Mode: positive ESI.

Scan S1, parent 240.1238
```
• 240.1236 1000 = precursor
• 140.0713 445 = C7H10NO2+
• 86.0967 396 = C5H12N+
• 72.0812 246 = C4H10N+
• 84.0810 225 = C5H10N+
• 70.0655 167 = C4H8N+
• 136.0764 164 = C8H10NO+
• 110.0716 153
• 156.0770 153
• 113.9641 151
• 101.0600 143 = C5H9O2+
• 120.0812 130 = C8H10N+
• 55.0548 124 = C4H7+
• 126.0555 114 = C6H8NO2+
```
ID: C12H18NO4+; most likely C12H17NO4 as [M+H]+. No structure assigned. Confidence 0.81. Elutes at 73 s.

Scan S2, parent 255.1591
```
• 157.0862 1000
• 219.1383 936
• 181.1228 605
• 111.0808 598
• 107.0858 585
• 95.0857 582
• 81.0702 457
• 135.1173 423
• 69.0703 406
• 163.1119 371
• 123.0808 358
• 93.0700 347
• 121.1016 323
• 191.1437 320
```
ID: Losses from the precursor: 2 H2O to 219.1383, CH2O2 + H2O to 191.1437. By mass alone: 163.1119 C11H15O+, 157.0862 C8H13O3+, 135.1173 C10H15+, 123.0808 C8H11O+, 111.0808 C7H11O+, 107.0858 C8H11+, 95.0857 C7H11+, 93.0700 C7H9+, 81.0702 C6H9+, 69.0703 C5H9+. Elutes at 197 s.

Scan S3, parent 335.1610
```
• 257.1288 1000 = C15H17N2O2+ (loss of C2H6O3)
• 303.1343 443 = C16H19N2O4+ (loss of CH4O)
• 285.1237 289 = C16H17N2O3+ (loss of CH6O2)
• 258.1322 190
• 229.1338 106 = C14H17N2O+
• 304.1378 88
• 286.1272 54
• 243.1131 49 = C14H15N2O2+ (loss of C3H8O3)
• 259.1450 47 = C15H19N2O2+ (loss of C2H4O3)
• 210.1131 43 = C11H16NO3+
• 81.0701 41 = C6H9+
• 95.0857 36
• 109.1015 36
• 121.1016 31
```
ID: C17H23N2O5+; most likely C17H22N2O5 as [M+H]+. No structure assigned. Confidence 0.86. Elutes at 178 s.

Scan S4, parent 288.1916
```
• 72.0811 1000 = C4H10N+
• 86.0966 940 = C5H12N+
• 171.1496 311 = C9H19N2O+
• 173.1290 253 = C8H17N2O2+
• 185.1655 250 = C10H21N2O+
• 143.1184 228 = C7H15N2O+
• 84.0810 177 = C5H10N+
• 175.1196 144
• 130.0868 132 = C6H12NO2+
• 187.1448 118 = C9H19N2O2+
• 70.0655 109 = C4H8N+
• 199.1450 107 = C10H19N2O2+ (loss of C3H7NO2)
• 129.1027 95 = C6H13N2O+
• 175.1083 73 = C7H15N2O3+
```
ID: C13H26N3O4+; most likely C13H25N3O4 as [M+H]+. No structure assigned. A better scan would help confirm this. Confidence 0.74. Elutes at 32 s.

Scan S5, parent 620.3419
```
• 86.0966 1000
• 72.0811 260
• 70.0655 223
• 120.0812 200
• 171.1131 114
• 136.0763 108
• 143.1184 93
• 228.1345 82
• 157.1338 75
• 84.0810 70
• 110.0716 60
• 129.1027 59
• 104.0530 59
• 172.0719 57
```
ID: By mass alone: 172.0719 C6H10N3O3+, 171.1131 C8H15N2O2+, 157.1338 C8H17N2O+, 143.1184 C7H15N2O+, 136.0763 C8H10NO+, 129.1027 C6H13N2O+, 120.0812 C8H10N+, 110.0716 C5H8N3+, 86.0966 C5H12N+, 84.0810 C5H10N+, 72.0811 C4H10N+, 70.0655 C4H8N+. Elutes at 150 s.

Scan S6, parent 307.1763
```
• 86.0966 1000 = C5H12N+
• 307.1774 559 = precursor
• 72.0811 458 = C4H10N+
• 70.0655 410 = C4H8N+
• 120.0812 262 = C8H10N+
• 84.0810 257 = C5H10N+
• 175.1194 145 = C6H15N4O2+
• 110.0716 131 = C5H8N3+
• 129.1027 126 = C6H13N2O+
• 72.0560 100
• 104.0531 100
• 177.0552 98 = C10H9O3+
• 130.0868 93 = C6H12NO2+
• 160.1123 86 = C11H14N+
```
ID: Ion formula probably C15H23N4O3+. Confidence 0.55. Elutes at 111 s.

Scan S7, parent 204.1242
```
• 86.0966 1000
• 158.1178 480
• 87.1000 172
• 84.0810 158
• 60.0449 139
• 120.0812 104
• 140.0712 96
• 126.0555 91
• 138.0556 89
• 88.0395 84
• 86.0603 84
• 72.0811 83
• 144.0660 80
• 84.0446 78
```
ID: Losses from the precursor: CH2O2 to 158.1178. By mass alone: 158.1178 C8H16NO2+, 144.0660 C6H10NO3+, 88.0395 C3H6NO2+, 86.0966 C5H12N+, 86.0603 C4H8NO+, 84.0810 C5H10N+, 84.0446 C4H6NO+, 72.0811 C4H10N+, 60.0449 C2H6NO+. Elutes at 28 s.

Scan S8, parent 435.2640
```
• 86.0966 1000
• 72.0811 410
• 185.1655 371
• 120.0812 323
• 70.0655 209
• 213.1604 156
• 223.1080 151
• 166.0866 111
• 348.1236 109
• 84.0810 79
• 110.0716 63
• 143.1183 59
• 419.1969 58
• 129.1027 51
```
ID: By mass alone: 143.1183 C7H15N2O+, 129.1027 C6H13N2O+, 120.0812 C8H10N+, 110.0716 C5H8N3+, 86.0966 C5H12N+, 84.0810 C5H10N+, 72.0811 C4H10N+, 70.0655 C4H8N+. Candidate ion formulas, none certain: C27H35N2O3+, score 0.26; C19H39N4O5S+, score 0.09. Elutes at 149 s.

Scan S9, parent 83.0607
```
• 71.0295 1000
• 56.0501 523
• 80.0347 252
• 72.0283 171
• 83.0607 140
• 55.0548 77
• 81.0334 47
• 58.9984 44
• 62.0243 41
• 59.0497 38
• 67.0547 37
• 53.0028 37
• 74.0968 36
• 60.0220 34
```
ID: Composition C4H7N2+; not identified further. A better scan would help confirm this. Some main peaks are unassigned, so the spectrum may be mixed. Elutes at 38 s.

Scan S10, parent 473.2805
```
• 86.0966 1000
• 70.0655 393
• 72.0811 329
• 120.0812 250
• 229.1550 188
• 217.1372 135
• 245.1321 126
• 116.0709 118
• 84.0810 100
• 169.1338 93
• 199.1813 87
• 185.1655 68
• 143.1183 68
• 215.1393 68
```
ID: By mass alone: 169.1338 C9H17N2O+, 143.1183 C7H15N2O+, 120.0812 C8H10N+, 116.0709 C5H10NO2+, 86.0966 C5H12N+, 84.0810 C5H10N+, 72.0811 C4H10N+, 70.0655 C4H8N+. Elutes at 156 s.

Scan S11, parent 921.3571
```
• 110.0716 1000 = C5H8N3+
• 231.1496 593 = C14H19N2O+
• 148.0762 484 = C9H10NO+
• 120.0812 423 = C8H10N+
• 195.0886 280
• 167.0932 187 = C7H11N4O+
• 70.0655 153 = C4H8N+
• 86.0966 115 = C5H12N+
• 232.1531 108
• 178.0617 93
• 229.1551 90 = C11H21N2O3+
• 186.1285 86 = C13H16N+
• 333.1965 77
• 225.0986 71
```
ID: Ion formula probably C42H53N10O12S+. A better scan would help confirm this. Confidence 0.76. Elutes at 214 s.

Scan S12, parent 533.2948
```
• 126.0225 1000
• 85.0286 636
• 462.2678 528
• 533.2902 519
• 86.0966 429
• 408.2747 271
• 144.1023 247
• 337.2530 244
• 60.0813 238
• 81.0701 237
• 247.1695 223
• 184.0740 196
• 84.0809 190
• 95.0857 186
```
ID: By mass alone: 144.1023 C7H14NO2+, 95.0857 C7H11+, 86.0966 C5H12N+, 85.0286 C4H5O2+, 84.0809 C5H10N+, 81.0701 C6H9+, 60.0813 C3H10N+. Elutes at 204 s.

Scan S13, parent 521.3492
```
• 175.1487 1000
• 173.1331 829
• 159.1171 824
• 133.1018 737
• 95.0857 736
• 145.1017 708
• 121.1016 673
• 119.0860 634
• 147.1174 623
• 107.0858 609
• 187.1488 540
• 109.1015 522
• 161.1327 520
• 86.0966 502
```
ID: By mass alone: 173.1331 C13H17+, 161.1327 C12H17+, 159.1171 C12H15+, 147.1174 C11H15+, 145.1017 C11H13+, 133.1018 C10H13+, 119.0860 C9H11+, 109.1015 C8H13+, 107.0858 C8H11+, 95.0857 C7H11+, 86.0966 C5H12N+. Candidate ion formulas, none certain: C31H45N4O3+, score 0.33. Elutes at 216 s.

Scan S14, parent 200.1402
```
• 114.0666 1000 = C4H8N3O+ (loss of C5H10O)
• 154.0867 308 = C8H12NO2+ (loss of CH6N2)
• 128.9513 127
• 86.0966 123 = C5H12N+
• 146.9619 89
• 126.0919 79 = C7H12NO+ (loss of C2H6N2O)
• 84.0810 65 = C5H10N+
• 182.0819 63
• 72.0812 62 = C4H10N+
• 200.1404 61 = precursor
• 70.0655 58 = C4H8N+
• 159.9695 56
• 135.9460 53
• 131.9748 52
```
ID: Ion formula probably C9H18N3O2+. Possibly formed in the source. Confidence 0.66. Elutes at 59 s.

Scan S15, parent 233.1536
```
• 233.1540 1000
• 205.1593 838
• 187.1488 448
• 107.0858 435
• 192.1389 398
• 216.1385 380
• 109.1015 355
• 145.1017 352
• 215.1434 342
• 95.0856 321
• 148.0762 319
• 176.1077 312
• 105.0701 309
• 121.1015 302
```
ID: Losses from the precursor: H2O to 215.1434, CO to 205.1593, CH2O2 to 187.1488. By mass alone: 145.1017 C11H13+, 109.1015 C8H13+, 107.0858 C8H11+, 105.0701 C8H9+, 95.0856 C7H11+. Elutes at 195 s.

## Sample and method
Source: Mus musculus
MS platform: Q-Exactive
This injection: material: feces
Project: assorted dataset
